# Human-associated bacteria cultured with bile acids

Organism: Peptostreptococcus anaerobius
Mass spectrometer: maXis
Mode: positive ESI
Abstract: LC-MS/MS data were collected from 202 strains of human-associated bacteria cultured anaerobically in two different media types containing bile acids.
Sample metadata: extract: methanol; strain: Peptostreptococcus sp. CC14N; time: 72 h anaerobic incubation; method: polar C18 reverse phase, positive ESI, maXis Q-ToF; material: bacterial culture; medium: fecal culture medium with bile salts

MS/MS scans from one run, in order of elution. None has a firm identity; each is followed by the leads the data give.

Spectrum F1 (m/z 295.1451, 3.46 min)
120.081|100.0 = C8H10N+
222.130|65.3
105.071|20.7 = C8H9+
161.139|13.3
121.088|12.3 = C8H11N+•
210.087|11.2
91.053|10.4 = C7H7+
128.917|10.2
173.126|9.7
84.962|9.5
113.036|9.1
135.090|9.1
183.998|8.9
205.001|8.9
223.126|8.7
237.121|8.7
189.021|8.5
215.899|8.5
258.142|8.5
130.035|8.2
162.065|8.2
130.065|8.0 = C9H8N+
What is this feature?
Likely formula C18H18N2O2 ([M+H]+, ion C18H19N2O2+). A better scan would help confirm this. Estimated probability 0.75.

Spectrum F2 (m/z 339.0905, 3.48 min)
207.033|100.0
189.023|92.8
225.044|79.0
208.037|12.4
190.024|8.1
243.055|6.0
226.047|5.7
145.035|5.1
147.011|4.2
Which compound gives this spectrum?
Reads as siloxane background ion. Estimated probability 0.95.

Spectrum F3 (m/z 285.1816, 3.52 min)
86.097|100.0 = C5H12N+
84.043|43.4
132.103|32.3 = C6H14NO2+
197.130|23.9
136.934|18.1
223.003|14.2
87.101|13.4
162.984|12.4
81.033|11.5 = C5H5O+
129.066|11.2 = C5H9N2O2+
189.019|10.9
243.125|10.9
80.943|8.6
191.060|8.5
218.069|8.2
263.987|7.3
113.060|7.2 = C6H9O2+
131.050|7.2
169.084|7.0
194.912|7.0
200.986|6.9
120.077|6.7
What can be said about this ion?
Ion formula probably C14H25N2O4+. Estimated probability 0.52.

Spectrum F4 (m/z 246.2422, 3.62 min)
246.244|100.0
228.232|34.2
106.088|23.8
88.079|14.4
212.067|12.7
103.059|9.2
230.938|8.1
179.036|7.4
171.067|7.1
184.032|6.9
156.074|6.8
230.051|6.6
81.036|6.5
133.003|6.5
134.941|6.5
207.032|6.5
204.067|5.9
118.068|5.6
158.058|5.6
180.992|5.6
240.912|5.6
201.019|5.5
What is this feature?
Ion formula probably C14H32NO2+.

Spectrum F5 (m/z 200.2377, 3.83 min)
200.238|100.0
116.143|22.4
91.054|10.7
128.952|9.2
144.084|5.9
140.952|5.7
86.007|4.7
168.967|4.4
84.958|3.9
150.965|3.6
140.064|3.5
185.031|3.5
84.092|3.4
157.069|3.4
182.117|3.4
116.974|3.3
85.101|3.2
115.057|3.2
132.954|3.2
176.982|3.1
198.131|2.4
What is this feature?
Ion formula probably C13H30N+.

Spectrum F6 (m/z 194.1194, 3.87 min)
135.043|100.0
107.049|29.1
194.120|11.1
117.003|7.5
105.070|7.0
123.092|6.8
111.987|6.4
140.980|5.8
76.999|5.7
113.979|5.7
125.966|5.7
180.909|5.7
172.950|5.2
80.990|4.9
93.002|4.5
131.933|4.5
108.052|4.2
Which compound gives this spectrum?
Low-mass fragments fit 107.049 C7H7O+, 105.070 C8H9+. Formula: undetermined. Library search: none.

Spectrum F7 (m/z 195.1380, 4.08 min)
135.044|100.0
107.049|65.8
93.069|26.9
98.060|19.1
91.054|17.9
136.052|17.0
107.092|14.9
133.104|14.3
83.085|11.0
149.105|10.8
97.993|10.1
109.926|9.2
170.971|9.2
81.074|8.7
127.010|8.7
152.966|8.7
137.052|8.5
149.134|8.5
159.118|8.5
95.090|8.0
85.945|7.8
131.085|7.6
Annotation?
Likely formula C12H18O2 ([M+H]+, ion C12H19O2+). Some main peaks are unassigned, so the spectrum may be mixed.

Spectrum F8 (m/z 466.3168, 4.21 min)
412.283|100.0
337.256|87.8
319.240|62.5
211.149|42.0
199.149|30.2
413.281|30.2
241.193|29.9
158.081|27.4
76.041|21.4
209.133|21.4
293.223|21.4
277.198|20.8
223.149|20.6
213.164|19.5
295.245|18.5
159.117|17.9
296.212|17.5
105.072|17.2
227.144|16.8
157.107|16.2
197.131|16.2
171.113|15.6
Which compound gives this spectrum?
The ion is C26H44NO6+.

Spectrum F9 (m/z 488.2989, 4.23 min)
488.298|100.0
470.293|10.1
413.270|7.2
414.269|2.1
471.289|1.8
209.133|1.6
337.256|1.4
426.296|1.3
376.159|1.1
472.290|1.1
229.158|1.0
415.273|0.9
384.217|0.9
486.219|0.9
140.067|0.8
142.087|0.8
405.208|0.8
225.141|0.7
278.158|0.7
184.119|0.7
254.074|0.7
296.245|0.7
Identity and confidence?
The ion is C26H43NNaO6+.

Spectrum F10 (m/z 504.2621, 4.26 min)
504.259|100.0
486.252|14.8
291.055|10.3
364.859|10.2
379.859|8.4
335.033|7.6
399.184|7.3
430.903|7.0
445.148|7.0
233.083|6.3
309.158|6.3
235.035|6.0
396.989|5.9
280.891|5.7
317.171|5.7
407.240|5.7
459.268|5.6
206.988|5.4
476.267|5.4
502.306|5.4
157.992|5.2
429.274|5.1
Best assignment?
Mass differences fit H2O to 486.252, CO to 476.267. Formula: undetermined. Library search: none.

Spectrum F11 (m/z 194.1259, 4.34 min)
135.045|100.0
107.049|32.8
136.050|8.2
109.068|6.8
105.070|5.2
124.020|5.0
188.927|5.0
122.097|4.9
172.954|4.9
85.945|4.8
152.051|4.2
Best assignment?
Ion formula probably C12H17O2+. What was isolated is the M+1 isotope of that ion. Estimated probability 0.86.

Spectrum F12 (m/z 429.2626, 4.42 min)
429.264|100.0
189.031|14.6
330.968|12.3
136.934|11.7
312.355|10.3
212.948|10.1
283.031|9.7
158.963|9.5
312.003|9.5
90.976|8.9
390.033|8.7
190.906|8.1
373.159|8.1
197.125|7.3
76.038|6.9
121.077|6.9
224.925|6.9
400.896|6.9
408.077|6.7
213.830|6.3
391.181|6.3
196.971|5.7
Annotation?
The ion is C24H38NaO5+. A better scan would help confirm this.

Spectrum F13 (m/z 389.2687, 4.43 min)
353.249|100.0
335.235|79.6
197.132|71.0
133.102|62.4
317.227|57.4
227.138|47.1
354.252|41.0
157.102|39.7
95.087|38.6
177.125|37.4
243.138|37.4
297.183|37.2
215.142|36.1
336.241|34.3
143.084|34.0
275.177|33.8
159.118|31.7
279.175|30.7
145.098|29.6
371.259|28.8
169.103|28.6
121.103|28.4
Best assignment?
The ion is C24H37O4+.

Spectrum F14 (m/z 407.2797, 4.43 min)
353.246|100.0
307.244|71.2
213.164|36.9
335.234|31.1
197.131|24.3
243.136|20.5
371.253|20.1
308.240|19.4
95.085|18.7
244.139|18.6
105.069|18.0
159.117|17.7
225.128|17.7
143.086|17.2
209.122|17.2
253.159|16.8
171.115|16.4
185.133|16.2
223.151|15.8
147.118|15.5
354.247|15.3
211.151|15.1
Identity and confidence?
Tentatively 3-alpha-7-beta-12-keto, CC(CCC(=O)O)C1CCC2C3C(O)CC4CC(O)CCC4(C)C3CC(=O)C12C (C24H38O5, [M+H]+).

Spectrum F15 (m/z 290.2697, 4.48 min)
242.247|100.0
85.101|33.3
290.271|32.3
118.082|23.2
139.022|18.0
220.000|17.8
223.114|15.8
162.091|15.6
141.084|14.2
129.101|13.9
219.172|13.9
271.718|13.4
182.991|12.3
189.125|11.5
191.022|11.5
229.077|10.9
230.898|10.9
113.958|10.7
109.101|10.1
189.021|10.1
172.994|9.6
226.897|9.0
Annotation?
Ion formula probably C16H36NO3+. Some main peaks are unassigned, so the spectrum may be mixed.

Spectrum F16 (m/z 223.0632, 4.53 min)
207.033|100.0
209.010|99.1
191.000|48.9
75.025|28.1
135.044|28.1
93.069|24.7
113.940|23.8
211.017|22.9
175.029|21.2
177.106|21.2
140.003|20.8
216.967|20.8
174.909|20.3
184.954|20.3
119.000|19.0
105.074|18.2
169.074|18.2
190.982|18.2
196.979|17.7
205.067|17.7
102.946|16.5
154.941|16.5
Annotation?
Ion formula probably C9H19S3+. A better scan would help confirm this. Some main peaks are unassigned, so the spectrum may be mixed.

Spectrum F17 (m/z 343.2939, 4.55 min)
240.232|100.0 = C15H30NO+
140.068|18.1
241.236|11.9
80.948|9.6
85.104|8.8
95.083|8.2
188.922|8.2
206.974|7.8
260.950|7.8
327.270|7.8
221.904|7.7
226.050|7.7
226.927|6.9
284.166|6.7
283.152|6.5
149.020|6.4
163.020|6.2
105.074|6.0
121.975|5.9
255.026|5.7
164.039|5.5
209.036|5.5
Identity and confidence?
Ion formula probably C19H39N2O3+. Estimated probability 0.58.

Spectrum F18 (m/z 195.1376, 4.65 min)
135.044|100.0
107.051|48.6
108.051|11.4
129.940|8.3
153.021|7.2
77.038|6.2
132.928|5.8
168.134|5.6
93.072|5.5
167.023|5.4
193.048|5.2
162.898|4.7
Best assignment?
Ion formula probably C12H19O2+. A better scan would help confirm this. Some main peaks are unassigned, so the spectrum may be mixed.

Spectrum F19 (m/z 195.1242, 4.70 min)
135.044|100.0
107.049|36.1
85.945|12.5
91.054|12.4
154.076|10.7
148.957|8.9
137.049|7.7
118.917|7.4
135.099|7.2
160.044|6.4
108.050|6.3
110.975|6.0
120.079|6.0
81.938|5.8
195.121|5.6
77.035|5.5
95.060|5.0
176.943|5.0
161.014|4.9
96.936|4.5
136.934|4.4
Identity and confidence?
Low-mass fragments fit 95.060 C5H7N2+. Formula: undetermined. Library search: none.

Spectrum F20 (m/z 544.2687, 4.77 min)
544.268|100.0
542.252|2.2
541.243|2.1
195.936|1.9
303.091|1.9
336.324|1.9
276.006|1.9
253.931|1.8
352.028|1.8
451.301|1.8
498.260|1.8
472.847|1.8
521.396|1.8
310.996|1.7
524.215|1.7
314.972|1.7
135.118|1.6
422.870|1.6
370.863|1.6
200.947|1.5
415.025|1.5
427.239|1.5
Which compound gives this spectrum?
Ion formula probably C31H39NNaO6+. A better scan would help confirm this.

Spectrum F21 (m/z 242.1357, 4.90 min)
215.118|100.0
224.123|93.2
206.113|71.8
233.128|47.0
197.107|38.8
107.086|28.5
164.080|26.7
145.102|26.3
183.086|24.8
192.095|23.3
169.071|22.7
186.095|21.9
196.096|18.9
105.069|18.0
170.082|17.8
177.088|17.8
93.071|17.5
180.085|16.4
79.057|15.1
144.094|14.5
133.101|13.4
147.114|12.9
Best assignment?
Formula: undetermined. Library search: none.

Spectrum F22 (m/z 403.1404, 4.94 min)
373.094|100.0 = C19H17O8+
374.102|29.6 = C19H18O8+•
403.142|18.7 = C21H23O8+ (precursor)
388.116|14.6 = C20H20O8+•
119.087|14.1 = C9H11+
377.128|12.8
211.022|10.9
373.931|8.9
174.135|8.3
327.062|7.8
313.923|7.6
343.163|7.4
330.080|7.2
164.927|6.9
327.159|6.7
202.947|6.5
244.107|6.5
352.382|6.5
327.094|6.3
375.092|5.9
326.107|4.4
Annotation?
[M+H]+ of C21H22O8; a weak lead is Nobiletin, COc1ccc(-c2cc(=O)c3c(OC)c(OC)c(OC)c(OC)c3o2)cc1OC or something close to it. Estimated probability 0.56.
Chance of each structure for C21H22O8 [M+H]+: Nobiletin, COc1ccc(-c2cc(=O)c3c(OC)c(OC)c(OC)c(OC)c3o2)cc1OC 0.23 | not listed 0.77
